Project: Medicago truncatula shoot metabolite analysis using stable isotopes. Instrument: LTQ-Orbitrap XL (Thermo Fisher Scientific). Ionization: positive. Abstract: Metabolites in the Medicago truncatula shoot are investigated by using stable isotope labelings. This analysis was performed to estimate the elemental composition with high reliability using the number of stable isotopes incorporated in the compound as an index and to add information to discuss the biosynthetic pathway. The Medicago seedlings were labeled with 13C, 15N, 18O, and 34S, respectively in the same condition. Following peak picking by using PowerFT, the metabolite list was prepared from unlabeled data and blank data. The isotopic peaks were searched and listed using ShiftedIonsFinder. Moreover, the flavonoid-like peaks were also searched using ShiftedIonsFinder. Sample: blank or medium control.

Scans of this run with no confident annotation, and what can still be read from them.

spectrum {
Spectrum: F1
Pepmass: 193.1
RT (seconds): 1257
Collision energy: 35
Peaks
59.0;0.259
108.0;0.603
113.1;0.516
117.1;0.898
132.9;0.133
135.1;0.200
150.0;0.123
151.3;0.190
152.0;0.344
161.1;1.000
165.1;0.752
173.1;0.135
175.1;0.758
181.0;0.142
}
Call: Ion formula probably C9H21O4+. The call may need more than this one scan.

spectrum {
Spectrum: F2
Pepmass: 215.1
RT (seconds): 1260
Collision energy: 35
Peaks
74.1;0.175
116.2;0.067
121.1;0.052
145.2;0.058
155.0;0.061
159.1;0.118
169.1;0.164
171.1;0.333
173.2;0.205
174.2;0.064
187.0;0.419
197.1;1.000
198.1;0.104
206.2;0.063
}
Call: Ion formula probably C11H19O4+. The call may need more than this one scan.

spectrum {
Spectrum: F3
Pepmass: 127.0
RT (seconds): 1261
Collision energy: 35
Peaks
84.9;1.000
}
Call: Ion formula probably C6H7O3+. The call may need more than this one scan.

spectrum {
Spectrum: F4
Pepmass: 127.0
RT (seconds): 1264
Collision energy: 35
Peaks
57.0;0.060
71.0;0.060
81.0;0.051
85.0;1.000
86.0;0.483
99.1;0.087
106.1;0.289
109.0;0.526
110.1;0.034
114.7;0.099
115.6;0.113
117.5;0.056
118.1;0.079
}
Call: Ion formula probably C6H7O3+. The call may need more than this one scan.

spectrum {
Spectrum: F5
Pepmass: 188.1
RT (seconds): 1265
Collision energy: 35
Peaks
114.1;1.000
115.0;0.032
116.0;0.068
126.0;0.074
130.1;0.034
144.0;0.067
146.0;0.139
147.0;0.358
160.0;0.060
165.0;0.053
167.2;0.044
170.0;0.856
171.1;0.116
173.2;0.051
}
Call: Ion formula probably C9H18NO3+. The call may need more than this one scan. The spectrum may be mixed.

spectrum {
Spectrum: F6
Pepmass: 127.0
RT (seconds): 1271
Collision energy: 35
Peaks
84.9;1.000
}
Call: Ion formula probably C6H7O3+. The call may need more than this one scan.

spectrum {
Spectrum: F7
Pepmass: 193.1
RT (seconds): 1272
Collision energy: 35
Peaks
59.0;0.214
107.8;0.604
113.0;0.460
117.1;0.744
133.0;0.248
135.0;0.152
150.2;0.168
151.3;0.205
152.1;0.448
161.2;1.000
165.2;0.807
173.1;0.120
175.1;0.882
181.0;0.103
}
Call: Ion formula probably C9H21O4+. The call may need more than this one scan.

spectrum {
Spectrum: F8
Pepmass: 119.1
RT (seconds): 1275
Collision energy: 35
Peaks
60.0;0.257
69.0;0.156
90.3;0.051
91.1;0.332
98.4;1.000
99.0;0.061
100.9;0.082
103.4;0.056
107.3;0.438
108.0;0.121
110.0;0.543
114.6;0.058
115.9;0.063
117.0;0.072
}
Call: Ion formula probably C6H15O2+. The call may need more than this one scan.

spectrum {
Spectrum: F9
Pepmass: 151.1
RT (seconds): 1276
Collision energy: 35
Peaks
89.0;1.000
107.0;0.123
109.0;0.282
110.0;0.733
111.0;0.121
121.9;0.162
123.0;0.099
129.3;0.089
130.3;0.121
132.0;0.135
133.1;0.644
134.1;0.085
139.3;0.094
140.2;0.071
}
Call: Ion formula probably C6H15O4+. The call may need more than this one scan.

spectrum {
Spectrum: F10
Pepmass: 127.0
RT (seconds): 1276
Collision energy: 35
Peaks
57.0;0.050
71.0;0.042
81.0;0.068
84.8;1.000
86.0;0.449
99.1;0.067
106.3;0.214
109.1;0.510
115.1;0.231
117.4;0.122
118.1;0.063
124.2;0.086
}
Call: Ion formula probably C6H7O3+. The call may need more than this one scan.

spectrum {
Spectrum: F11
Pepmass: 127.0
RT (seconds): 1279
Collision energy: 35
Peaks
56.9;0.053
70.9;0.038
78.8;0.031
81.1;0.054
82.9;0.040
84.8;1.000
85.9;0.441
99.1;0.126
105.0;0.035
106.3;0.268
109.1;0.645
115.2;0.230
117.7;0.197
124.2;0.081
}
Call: Ion formula probably C6H7O3+. The call may need more than this one scan.

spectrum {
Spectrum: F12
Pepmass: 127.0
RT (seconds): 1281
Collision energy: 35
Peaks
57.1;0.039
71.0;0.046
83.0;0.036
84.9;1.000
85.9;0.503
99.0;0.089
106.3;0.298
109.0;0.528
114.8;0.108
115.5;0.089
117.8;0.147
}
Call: Ion formula probably C6H7O3+. The call may need more than this one scan.

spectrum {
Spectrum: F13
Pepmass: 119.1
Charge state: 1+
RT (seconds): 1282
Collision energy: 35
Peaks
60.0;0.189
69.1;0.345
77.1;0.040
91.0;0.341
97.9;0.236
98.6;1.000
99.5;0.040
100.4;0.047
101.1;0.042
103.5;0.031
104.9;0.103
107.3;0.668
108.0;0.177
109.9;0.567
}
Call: Ion formula probably C6H15O2+. The call may need more than this one scan.

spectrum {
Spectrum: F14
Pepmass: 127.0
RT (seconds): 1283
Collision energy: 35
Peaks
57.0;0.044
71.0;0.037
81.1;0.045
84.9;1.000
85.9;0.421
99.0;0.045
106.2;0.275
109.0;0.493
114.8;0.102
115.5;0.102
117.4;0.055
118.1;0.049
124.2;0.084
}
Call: Ion formula probably C6H7O3+. The call may need more than this one scan.

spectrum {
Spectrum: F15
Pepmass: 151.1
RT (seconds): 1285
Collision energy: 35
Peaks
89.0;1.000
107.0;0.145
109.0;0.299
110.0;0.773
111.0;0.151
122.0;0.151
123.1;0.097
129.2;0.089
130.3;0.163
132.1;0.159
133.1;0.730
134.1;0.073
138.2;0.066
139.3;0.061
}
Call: Ion formula probably C6H15O4+. The call may need more than this one scan.

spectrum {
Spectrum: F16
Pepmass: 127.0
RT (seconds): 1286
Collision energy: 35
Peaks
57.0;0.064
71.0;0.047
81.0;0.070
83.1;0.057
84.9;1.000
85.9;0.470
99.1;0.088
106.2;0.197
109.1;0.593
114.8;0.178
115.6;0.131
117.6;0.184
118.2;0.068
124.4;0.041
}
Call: Ion formula probably C6H7O3+. The call may need more than this one scan.

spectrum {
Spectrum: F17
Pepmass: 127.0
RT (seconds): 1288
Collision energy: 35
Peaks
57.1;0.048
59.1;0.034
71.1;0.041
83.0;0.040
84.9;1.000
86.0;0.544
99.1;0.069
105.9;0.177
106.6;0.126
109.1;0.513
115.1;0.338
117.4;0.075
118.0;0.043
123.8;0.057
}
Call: Ion formula probably C6H7O3+. The call may need more than this one scan.

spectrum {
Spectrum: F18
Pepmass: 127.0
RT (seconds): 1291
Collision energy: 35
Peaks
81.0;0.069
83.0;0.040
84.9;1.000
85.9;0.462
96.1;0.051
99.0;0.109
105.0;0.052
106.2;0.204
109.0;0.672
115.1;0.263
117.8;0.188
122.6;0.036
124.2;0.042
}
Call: Ion formula probably C6H7O3+. The call may need more than this one scan.

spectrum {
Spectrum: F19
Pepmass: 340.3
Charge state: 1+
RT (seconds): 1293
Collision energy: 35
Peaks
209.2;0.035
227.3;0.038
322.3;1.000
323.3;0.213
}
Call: Ion formula probably C18H34N3O3+. The call may need more than this one scan.

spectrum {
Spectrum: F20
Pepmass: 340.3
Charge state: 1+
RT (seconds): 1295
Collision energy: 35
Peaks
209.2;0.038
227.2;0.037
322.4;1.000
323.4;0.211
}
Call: Ion formula probably C18H34N3O3+. The call may need more than this one scan.

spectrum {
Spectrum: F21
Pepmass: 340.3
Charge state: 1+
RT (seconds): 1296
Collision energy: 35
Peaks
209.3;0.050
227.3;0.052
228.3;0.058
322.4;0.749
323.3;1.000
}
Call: Ion formula probably C18H34N3O3+. The call may need more than this one scan.

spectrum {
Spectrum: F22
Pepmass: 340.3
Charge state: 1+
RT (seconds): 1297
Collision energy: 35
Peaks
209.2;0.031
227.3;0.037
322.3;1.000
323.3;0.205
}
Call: Ion formula probably C18H34N3O3+. The call may need more than this one scan.

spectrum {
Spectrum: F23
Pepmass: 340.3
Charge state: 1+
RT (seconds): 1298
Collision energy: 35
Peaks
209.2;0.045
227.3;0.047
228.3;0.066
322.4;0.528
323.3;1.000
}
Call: Ion formula probably C18H34N3O3+. The call may need more than this one scan.

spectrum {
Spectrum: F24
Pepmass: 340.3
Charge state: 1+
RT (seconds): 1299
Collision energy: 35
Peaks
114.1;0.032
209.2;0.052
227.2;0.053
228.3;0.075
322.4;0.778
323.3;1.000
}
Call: Ion formula probably C18H34N3O3+. The call may need more than this one scan.

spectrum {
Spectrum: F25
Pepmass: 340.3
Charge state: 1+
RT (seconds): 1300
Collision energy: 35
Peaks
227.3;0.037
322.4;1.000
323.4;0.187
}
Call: Ion formula probably C18H34N3O3+. The call may need more than this one scan.

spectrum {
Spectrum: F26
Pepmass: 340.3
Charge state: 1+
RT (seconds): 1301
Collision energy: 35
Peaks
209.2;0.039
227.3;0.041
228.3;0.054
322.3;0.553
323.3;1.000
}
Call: Ion formula probably C18H34N3O3+. The call may need more than this one scan.

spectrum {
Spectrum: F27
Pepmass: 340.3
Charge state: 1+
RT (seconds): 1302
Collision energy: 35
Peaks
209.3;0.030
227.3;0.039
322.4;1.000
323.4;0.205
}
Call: Ion formula probably C18H34N3O3+. The call may need more than this one scan.

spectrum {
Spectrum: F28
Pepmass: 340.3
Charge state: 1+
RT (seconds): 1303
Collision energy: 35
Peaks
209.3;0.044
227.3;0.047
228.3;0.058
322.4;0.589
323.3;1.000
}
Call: Ion formula probably C18H34N3O3+. The call may need more than this one scan.

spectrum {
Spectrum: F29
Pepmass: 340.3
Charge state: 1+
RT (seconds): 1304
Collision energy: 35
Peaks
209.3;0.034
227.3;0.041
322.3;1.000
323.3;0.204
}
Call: Ion formula probably C18H34N3O3+. The call may need more than this one scan.
